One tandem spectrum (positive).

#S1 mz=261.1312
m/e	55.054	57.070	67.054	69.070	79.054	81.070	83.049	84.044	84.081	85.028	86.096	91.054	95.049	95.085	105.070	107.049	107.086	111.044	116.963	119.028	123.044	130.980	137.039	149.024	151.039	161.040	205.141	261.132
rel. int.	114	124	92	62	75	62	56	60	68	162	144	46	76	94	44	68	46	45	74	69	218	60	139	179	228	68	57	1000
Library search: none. Formula: undetermined. By mass alone: 107.086 C8H11+, 105.070 C8H9+, 95.085 C7H11+, 91.054 C7H7+, 86.096 C5H12N+, 85.028 C4H5O2+, 84.081 C5H10N+, 84.044 C4H6NO+, 81.070 C6H9+, 79.054 C6H7+, 69.070 C5H9+, 67.054 C5H7+, 57.070 C4H9+, 55.054 C4H7+. Often a marker: 91.054 (benzyl or tropylium), 86.096 (leucine or isoleucine immonium), 84.081 (lysine or pipecolate immonium); isomers are possible. It comes off at 50 s.

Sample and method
Acquired on: Orbitrap ID-X
Study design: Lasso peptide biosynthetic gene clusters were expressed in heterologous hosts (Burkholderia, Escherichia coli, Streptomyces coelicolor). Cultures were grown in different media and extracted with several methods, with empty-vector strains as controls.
This injection: method: Orbitrap ID-X LC-MS/MS; run type: blank
Dataset: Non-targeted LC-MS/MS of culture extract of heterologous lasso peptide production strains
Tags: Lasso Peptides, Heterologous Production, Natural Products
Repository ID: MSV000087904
